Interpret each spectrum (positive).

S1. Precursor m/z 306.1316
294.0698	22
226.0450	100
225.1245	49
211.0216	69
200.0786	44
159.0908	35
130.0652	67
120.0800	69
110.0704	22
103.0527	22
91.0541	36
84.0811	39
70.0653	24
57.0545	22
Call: Ion formula probably C14H21NNaO5+.

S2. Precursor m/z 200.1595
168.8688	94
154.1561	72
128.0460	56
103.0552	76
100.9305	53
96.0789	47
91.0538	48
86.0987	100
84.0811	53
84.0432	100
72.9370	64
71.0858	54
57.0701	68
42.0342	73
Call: No annotation.

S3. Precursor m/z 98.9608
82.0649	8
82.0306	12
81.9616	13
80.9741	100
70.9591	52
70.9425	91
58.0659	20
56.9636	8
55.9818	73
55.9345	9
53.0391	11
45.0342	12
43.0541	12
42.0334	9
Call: Reads as inorganic or metal-containing ion.

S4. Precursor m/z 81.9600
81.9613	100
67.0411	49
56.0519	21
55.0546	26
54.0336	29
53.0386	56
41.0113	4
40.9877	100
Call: No annotation.

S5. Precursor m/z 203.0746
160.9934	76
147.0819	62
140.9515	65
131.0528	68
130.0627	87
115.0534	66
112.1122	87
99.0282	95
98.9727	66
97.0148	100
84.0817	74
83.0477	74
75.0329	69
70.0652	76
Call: No annotation.

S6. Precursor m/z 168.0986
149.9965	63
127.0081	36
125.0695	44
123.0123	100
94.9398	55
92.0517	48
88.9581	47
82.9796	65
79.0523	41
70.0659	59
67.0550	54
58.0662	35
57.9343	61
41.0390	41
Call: Low-mass fragments fit 70.0659 C4H8N+, 58.0662 C3H8N+, 41.0390 C3H5+. Possible markers: 70.0659 (proline immonium).

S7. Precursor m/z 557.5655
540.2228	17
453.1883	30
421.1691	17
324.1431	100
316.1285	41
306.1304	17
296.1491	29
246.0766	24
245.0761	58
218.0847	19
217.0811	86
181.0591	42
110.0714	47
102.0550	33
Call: Low-mass fragments fit 102.0550 C4H8NO2+.

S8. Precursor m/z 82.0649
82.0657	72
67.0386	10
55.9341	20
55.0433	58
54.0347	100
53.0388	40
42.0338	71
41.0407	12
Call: Ion C5H8N+, likely [M+H]+ of C5H7N; structure open.
Peak assignments: 82.0657 C5H8N+ (precursor); 54.0347 C3H4N+; 53.0388 C4H5+; 42.0338 C2H4N+

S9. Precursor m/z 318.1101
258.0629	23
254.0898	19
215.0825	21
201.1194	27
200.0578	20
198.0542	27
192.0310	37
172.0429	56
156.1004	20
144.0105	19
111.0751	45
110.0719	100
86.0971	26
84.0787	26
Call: Low-mass fragments fit 86.0971 C5H12N+. Possible markers: 86.0971 (leucine or isoleucine immonium).

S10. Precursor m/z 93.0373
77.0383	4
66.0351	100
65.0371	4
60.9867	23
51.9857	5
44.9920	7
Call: Ion formula probably C3H9OS+. Much of the strong signal is not assigned to this ion.

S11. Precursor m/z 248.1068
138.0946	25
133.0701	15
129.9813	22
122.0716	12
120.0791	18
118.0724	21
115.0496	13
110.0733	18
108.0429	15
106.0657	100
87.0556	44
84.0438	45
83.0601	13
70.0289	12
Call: Candidate ion formulas, none certain: C9H18N3O3S+ (score 0.10, explains 61%). Low-mass fragments fit 115.0496 C4H7N2O2+, 106.0657 C7H8N+, 87.0556 C3H7N2O+, 84.0438 C4H6NO+, 83.0601 C4H7N2+, 70.0289 C3H4NO+. Possible markers: 84.0438 (glutamate or glutamine fragment).

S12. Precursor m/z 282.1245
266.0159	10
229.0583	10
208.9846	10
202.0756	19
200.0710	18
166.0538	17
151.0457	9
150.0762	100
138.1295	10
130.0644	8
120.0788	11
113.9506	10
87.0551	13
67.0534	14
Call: Low-mass fragments fit 87.0551 C3H7N2O+.

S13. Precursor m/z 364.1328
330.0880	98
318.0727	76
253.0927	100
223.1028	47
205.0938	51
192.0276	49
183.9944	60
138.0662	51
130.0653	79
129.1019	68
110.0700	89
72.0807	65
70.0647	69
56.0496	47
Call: Candidate ion formulas, none certain: C17H22N3O4S+ (score 0.60, explains 85%). If right, neutral C17H21N3O4S, [M+H]+. If C17H22N3O4S+: main product ions: 330.0880 C16H16N3O3S+, 192.0276 C9H6NO4+, 138.0662 C6H8N3O+, 130.0653 C9H8N+, 129.1019 C6H13N2O+, 110.0700 C5H8N3+, 72.0807 C4H10N+, 70.0647 C4H8N+, 56.0496 C3H6N+.

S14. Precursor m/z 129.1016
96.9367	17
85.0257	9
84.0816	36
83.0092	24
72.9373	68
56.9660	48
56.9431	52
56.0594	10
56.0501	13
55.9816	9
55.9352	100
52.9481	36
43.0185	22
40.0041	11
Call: Ion C6H13N2O+, likely [M+H]+ of C6H12N2O; structure open. Much of the strong signal is not assigned to this ion.

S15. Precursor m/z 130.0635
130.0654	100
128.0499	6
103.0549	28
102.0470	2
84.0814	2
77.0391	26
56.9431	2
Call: Low-mass fragments fit 77.0391 C6H5+.

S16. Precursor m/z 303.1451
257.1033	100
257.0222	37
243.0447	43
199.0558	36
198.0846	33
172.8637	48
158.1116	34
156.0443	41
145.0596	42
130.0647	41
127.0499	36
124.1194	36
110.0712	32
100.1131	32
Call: Neutral losses: C2H6O to 257.1033. Low-mass fragments fit 145.0596 C5H9N2O3+, 130.0647 C9H8N+, 100.1131 C6H14N+. Possible markers: 130.0647 (indole methylene).

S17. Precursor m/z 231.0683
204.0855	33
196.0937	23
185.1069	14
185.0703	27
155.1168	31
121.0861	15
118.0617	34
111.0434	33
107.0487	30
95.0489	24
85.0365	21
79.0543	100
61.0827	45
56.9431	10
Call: Low-mass fragments fit 79.0543 C6H7+.

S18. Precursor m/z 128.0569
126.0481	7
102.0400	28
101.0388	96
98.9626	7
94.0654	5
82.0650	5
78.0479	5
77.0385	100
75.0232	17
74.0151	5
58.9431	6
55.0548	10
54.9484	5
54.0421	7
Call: Low-mass fragments fit 55.0548 C4H7+.

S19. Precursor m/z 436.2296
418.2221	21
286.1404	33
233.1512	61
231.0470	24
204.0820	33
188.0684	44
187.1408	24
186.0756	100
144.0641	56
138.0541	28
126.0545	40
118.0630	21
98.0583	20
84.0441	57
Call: Ion formula probably C18H34N3O9+.
Peak assignments: 286.1404 C12H20N3O5+; 233.1512 C13H19N3O+•; 231.0470 C4H11N2O9+; 204.0820 C15H10N+; 186.0756 C8H12NO4+; 144.0641 C6H10NO3+; 138.0541 C7H8NO2+; 126.0545 C6H8NO2+; 84.0441 C4H6NO+

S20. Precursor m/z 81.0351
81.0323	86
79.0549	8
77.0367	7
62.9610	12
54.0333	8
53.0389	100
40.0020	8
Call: Neutral losses: CO to 53.0389. Low-mass fragments fit 53.0389 C4H5+.

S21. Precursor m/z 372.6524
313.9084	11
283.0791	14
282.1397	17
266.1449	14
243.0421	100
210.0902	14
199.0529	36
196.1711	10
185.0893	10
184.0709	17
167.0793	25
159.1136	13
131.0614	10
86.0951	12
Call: Low-mass fragments fit 86.0951 C5H12N+.

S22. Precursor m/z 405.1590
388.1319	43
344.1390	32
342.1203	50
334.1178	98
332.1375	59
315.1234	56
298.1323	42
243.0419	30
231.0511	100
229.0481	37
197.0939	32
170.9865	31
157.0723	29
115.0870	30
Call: Neutral losses: NH3 to 388.1319. Low-mass fragments fit 115.0870 C5H11N2O+.

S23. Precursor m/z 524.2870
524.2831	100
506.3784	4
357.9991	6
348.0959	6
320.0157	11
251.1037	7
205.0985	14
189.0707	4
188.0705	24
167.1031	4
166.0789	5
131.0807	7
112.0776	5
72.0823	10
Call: Low-mass fragments fit 131.0807 C5H11N2O2+.

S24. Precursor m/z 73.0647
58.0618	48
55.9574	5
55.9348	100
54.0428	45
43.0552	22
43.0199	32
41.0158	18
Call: Ion C4H9O+, likely [M+H]+ of C4H8O; structure open. Much of the strong signal is not assigned to this ion.

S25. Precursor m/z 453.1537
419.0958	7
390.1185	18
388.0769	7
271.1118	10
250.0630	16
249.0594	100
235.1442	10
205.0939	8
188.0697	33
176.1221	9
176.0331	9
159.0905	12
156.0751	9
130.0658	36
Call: Low-mass fragments fit 130.0658 C9H8N+. Possible markers: 130.0658 (indole methylene).

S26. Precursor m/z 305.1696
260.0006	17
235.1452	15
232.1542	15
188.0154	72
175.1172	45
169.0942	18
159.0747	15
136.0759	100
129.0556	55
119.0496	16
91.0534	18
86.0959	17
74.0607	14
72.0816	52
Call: Low-mass fragments fit 86.0959 C5H12N+, 74.0607 C3H8NO+, 72.0816 C4H10N+. Possible markers: 86.0959 (leucine or isoleucine immonium).

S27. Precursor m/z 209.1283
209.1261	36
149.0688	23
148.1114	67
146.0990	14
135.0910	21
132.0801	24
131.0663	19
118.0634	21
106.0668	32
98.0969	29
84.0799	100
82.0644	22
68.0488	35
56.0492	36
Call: Ion formula probably C11H17N2O2+.
Peak assignments: 209.1261 C11H17N2O2+ (precursor); 148.1114 C10H14N+; 135.0910 C8H11N2+; 132.0801 C9H10N+; 98.0969 C6H12N+; 84.0799 C5H10N+; 82.0644 C5H8N+; 68.0488 C4H6N+; 56.0492 C3H6N+

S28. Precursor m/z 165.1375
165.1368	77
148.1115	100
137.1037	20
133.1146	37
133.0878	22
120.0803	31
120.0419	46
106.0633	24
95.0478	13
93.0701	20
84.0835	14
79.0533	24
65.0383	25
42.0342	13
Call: Neutral losses: NH3 to 148.1115, C2H7N to 120.0803, C3H9N to 106.0633. Low-mass fragments fit 148.1115 C10H14N+, 120.0803 C8H10N+, 93.0701 C7H9+, 65.0383 C5H5+, 42.0342 C2H4N+. Possible markers: 120.0803 (phenylalanine immonium).

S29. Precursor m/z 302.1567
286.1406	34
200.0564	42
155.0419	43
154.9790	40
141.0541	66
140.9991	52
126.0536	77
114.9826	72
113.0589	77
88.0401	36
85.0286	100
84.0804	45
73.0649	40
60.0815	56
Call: Low-mass fragments fit 88.0401 C3H6NO2+, 85.0286 C4H5O2+, 84.0804 C5H10N+, 60.0815 C3H10N+. Possible markers: 85.0286 (the acylcarnitine marker), 84.0804 (lysine or pipecolate immonium).

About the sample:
Species: Homo sapiens
MS platform: 6545 Q-TOF LC/MS
Data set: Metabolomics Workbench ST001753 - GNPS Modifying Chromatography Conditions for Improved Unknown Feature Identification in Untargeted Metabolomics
